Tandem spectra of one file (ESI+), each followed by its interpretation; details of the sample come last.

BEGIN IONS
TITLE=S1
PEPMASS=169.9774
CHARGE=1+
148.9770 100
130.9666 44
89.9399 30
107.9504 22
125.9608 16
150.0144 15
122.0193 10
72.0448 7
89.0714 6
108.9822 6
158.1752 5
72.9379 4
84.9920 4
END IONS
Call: Likely inorganic or metal-containing ion. RT 6.9 min.

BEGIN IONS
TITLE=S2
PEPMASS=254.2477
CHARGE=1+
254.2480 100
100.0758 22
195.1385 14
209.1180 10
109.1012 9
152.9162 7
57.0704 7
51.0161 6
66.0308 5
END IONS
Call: Unassigned. RT 10.4 min.

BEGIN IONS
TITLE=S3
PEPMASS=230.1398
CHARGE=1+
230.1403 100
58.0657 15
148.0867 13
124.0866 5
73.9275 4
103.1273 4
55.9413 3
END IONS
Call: Unknown. RT 10.4 min.

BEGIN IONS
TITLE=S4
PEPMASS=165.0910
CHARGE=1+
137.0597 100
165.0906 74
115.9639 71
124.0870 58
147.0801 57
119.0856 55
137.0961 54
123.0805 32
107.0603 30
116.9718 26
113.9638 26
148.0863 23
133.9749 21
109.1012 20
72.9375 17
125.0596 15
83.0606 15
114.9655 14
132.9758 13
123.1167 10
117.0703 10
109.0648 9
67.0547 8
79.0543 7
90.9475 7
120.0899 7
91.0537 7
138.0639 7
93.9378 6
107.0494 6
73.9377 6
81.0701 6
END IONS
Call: Ion C10H13O2+, likely [M+H]+ of C10H12O2; structure open. RT 10.5 min.
Peak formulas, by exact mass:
165.0906 = C10H13O2+ precursor
147.0801 = C10H11O+
137.0961 = C9H13O+
137.0597 = C8H9O2+
125.0596 = C7H9O2+
123.0805 = C8H11O+
119.0856 = C9H11+
117.0703 = C9H9+
109.1012 = C8H13+
107.0494 = C7H7O+
91.0537 = C7H7+
81.0701 = C6H9+
79.0543 = C6H7+
67.0547 = C5H7+
Ranked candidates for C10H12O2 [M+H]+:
Thymoquinone, CC1=CC(=O)C(C(C)C)=CC1=O (15%)
3-methyl-6-propan-2-ylcyclohexa-3,5-diene-1,2-dione, CC1=CC=C(C(C)C)C(=O)C1=O (9%)
2-methyl-6-propan-2-ylcyclohexa-2,5-diene-1,4-dione, CC1=CC(=O)C=C(C(C)C)C1=O (7%)
2-ethylidene-4-propan-2-ylcyclopent-4-ene-1,3-dione, CC=C1C(=O)C=C(C(C)C)C1=O (5%)
2,6-dimethyl-2,3-dihydro-1-benzofuran-4-ol, Cc1cc(O)c2c(c1)OC(C)C2 (4%)
something else (60%)

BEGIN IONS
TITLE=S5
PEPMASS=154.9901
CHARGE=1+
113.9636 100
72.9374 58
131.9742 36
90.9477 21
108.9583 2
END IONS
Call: Likely inorganic or metal-containing ion. RT 10.6 min.

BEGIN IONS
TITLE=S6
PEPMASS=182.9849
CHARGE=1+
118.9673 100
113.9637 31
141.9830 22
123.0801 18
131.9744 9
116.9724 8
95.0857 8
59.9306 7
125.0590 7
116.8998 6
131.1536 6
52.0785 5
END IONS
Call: Likely inorganic or metal-containing ion. RT 10.7 min.

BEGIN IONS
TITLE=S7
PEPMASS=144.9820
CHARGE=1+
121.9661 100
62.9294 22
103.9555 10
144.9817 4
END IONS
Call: Likely inorganic or metal-containing ion. RT 12.5 min.

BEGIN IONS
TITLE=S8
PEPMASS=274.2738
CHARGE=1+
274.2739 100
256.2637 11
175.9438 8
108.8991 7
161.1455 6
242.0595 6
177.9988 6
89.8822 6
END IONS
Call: Ion formula C16H36NO2+; adduct and structure open. RT 13.8 min.

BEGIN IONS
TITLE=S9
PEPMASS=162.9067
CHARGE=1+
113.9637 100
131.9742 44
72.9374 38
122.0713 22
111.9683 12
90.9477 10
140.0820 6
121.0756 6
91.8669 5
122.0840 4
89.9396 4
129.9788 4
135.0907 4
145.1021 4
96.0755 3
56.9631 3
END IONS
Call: Likely inorganic or metal-containing ion. RT 13.8 min.

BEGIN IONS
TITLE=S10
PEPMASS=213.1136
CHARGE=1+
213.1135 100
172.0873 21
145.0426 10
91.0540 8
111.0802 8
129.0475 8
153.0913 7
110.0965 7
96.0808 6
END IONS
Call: Ion formula probably C12H13N4+. This ion alone may not settle the call. RT 13.8 min.

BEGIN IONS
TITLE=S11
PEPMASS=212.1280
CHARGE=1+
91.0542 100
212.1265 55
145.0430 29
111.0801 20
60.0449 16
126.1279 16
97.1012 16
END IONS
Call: Neutral losses: C3H2O3 to 126.1279. Tentative formulas, best first: C11H18NO3+, score 0.88. The first would be C11H17NO3 as [M+H]+. If C11H18NO3+: main product ions: 126.1279 C8H16N+, 111.0801 C7H11O+, 97.1012 C7H13+, 91.0542 C7H7+, 60.0449 C2H6NO+. RT 13.8 min.

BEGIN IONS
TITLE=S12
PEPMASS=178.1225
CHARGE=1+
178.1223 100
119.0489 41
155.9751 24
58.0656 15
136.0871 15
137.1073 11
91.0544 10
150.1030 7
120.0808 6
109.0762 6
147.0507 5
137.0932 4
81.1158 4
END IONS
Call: Ion C11H16NO+, likely [M]+ of C11H16NO; structure open. RT 13.9 min.
Peak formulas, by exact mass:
178.1223 = C11H16NO+ precursor
150.1030 = C10H14O+•
120.0808 = C8H10N+
119.0489 = C8H7O+
91.0544 = C7H7+
58.0656 = C3H8N+
Ranked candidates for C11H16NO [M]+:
trimethyl(phenacyl)azanium, C[N+](C)(C)CC(=O)c1ccccc1 (13%)
(2-formylphenyl)methyl-trimethylazanium, C[N+](C)(C)Cc1ccccc1C=O (6%)
(3-formylphenyl)methyl-trimethylazanium, C[N+](C)(C)Cc1cccc(C=O)c1 (4%)
something else (77%)

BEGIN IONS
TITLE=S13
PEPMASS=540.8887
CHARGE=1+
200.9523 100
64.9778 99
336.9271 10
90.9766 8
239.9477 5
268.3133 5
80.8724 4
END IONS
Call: Likely inorganic or metal-containing ion. RT 13.9 min.

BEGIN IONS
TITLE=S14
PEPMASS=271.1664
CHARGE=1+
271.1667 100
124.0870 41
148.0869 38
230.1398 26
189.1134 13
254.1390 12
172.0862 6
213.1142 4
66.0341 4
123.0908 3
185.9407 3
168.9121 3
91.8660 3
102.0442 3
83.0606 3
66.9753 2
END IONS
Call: Ion formula probably C14H19N6+. RT 13.9 min.
Peak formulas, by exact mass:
271.1667 = C14H19N6+ precursor
230.1398 = C12H16N5+
213.1142 = C12H13N4+
189.1134 = C10H13N4+
172.0862 = C10H10N3+
148.0869 = C8H10N3+
124.0870 = C6H10N3+
123.0908 = C7H11N2+
83.0606 = C4H7N2+
66.0341 = C4H4N+

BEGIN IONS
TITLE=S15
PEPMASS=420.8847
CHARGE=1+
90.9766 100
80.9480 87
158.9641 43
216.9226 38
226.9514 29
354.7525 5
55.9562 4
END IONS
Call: Likely inorganic or metal-containing ion. RT 13.9 min.

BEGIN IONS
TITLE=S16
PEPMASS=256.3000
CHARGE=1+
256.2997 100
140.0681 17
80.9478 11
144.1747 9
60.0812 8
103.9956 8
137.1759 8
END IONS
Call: Ion formula probably C17H38N+. RT 14.0 min.

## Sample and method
Instrument: Q Exactive
Method: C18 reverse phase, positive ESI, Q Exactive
Run type: blank
Project: SD Zoo - Rhino fecal samples 2019
Tags: Rhino, fecal
Repository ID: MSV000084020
